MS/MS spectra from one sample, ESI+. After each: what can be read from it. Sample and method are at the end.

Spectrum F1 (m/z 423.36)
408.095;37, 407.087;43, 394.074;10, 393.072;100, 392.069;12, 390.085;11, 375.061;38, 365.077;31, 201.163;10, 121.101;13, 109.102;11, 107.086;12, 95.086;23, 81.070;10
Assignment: Low-mass fragments fit 109.102 C8H13+, 107.086 C8H11+, 95.086 C7H11+, 81.070 C6H9+. Observed at 252 s.

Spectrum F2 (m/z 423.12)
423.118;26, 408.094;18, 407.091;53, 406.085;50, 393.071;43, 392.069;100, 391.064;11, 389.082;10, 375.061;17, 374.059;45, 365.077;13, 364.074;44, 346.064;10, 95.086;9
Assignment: Low-mass fragments fit 95.086 C7H11+. Observed at 252 s.

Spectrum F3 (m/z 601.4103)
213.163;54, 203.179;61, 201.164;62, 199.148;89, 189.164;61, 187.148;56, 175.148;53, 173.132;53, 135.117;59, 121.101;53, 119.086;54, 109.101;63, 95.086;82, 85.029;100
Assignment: Low-mass fragments fit 135.117 C10H15+, 119.086 C9H11+, 109.101 C8H13+, 95.086 C7H11+, 85.029 C4H5O2+. Observed at 244 s.

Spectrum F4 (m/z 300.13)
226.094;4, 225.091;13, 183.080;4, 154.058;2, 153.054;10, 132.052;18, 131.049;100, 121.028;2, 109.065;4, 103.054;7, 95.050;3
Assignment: Best ion formula, uncertain: C18H19O4+. The selected precursor is its M+1 isotope peak. (p = 0.72). Observed at 268 s.

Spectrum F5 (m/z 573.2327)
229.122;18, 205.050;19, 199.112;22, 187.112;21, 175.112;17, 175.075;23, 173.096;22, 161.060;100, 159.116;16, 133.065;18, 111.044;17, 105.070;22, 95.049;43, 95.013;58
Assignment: Low-mass fragments fit 111.044 C6H7O2+, 105.070 C8H9+, 95.049 C6H7O+, 95.013 C5H3O2+. Observed at 257 s.

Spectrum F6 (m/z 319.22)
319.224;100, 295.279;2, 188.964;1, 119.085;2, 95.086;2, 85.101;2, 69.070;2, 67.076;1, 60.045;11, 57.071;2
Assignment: Low-mass fragments fit 119.085 C9H11+, 95.086 C7H11+, 85.101 C6H13+, 69.070 C5H9+, 60.045 C2H6NO+. Observed at 268 s.

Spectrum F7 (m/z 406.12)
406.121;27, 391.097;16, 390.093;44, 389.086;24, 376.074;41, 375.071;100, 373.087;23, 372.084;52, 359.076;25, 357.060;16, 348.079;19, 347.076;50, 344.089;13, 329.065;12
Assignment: Tentatively COc1cc(-c2oc3cc(O)c(OC)c(O)c3c(=O)c2OC)cc(OC)c1OC or a related isomer (C20H20O9, [M+H]+). The selected precursor is its M+1 isotope peak. (p = 0.67). Observed at 258 s.

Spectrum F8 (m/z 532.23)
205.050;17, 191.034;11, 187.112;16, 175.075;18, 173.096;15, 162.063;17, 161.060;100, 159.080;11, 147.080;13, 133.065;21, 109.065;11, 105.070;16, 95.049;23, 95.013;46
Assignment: Low-mass fragments fit 109.065 C7H9O+, 105.070 C8H9+, 95.049 C6H7O+, 95.013 C5H3O2+. Observed at 245 s.

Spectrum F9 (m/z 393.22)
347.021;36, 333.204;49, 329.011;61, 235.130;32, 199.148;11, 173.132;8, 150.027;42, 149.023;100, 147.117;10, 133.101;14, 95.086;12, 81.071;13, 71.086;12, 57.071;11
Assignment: Low-mass fragments fit 147.117 C11H15+, 133.101 C10H13+, 95.086 C7H11+, 81.071 C6H9+, 71.086 C5H11+. Observed at 251 s.

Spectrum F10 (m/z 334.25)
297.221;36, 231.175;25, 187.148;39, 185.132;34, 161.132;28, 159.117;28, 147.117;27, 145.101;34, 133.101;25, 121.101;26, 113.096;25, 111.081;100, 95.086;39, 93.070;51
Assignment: Low-mass fragments fit 159.117 C12H15+, 145.101 C11H13+, 111.081 C7H11O+, 95.086 C7H11+, 93.070 C7H9+. Observed at 247 s.

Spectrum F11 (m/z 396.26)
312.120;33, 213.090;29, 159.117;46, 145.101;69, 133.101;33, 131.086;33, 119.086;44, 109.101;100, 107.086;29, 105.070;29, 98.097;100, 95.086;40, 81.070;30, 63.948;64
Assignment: Low-mass fragments fit 159.117 C12H15+, 145.101 C11H13+, 119.086 C9H11+, 109.101 C8H13+, 98.097 C6H12N+. Observed at 243 s.

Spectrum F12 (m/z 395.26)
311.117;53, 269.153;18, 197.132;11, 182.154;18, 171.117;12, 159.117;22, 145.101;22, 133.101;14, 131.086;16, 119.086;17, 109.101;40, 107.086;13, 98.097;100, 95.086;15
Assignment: Low-mass fragments fit 159.117 C12H15+, 145.101 C11H13+, 119.086 C9H11+, 109.101 C8H13+, 98.097 C6H12N+. Observed at 241 s.

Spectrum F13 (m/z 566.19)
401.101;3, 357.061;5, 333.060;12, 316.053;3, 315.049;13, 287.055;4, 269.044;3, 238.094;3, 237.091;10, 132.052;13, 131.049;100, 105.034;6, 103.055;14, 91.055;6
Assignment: Best ion formula, uncertain: C34H29O8+. The selected precursor is its M+1 isotope peak. (p = 0.72). Observed at 269 s.

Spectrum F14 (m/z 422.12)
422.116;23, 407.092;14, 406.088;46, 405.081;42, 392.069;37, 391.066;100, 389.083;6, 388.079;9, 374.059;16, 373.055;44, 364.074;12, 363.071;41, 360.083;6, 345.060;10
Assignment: No confident match or formula. Observed at 251 s.

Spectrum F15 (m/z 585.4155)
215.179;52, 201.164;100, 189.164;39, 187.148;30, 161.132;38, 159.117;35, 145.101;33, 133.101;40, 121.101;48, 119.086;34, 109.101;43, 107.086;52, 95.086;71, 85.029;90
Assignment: Low-mass fragments fit 133.101 C10H13+, 109.101 C8H13+, 107.086 C8H11+, 95.086 C7H11+, 85.029 C4H5O2+. Observed at 248 s.

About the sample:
Sample origin: Euphorbiaceae
MS platform: Q-Exactive Plus
Preparation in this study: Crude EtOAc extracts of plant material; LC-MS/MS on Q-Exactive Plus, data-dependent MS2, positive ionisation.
This injection: material: plant crude extract; extract: ethyl acetate; setting: New Caledonia; method: Q-Exactive Plus, ddMS2, positive mode
Dataset: New Caledonian Euphorbiaceae part2
MassIVE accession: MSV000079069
